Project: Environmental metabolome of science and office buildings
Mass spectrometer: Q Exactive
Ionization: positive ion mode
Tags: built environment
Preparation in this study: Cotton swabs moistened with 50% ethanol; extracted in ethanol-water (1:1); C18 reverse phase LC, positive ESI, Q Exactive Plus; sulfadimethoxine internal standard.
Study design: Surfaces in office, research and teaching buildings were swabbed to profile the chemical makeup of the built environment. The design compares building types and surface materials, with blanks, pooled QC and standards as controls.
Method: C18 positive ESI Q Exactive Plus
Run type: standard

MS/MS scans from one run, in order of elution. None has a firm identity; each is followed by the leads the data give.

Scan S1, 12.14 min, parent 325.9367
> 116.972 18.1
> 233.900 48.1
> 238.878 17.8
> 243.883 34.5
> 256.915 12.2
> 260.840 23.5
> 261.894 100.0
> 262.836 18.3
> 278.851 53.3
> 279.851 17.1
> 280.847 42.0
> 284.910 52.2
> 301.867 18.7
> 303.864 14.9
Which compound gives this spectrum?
Likely inorganic or metal-containing ion.

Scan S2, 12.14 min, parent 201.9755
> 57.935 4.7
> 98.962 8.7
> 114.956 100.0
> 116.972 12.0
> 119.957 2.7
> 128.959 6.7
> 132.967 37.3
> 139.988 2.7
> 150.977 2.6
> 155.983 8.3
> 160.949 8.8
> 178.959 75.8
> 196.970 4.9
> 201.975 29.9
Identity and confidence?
Likely inorganic or metal-containing ion.

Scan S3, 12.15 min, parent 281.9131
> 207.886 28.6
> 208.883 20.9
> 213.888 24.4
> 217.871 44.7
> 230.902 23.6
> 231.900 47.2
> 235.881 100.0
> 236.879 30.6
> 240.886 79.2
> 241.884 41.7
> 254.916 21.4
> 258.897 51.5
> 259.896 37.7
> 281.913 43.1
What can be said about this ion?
Likely inorganic or metal-containing ion.
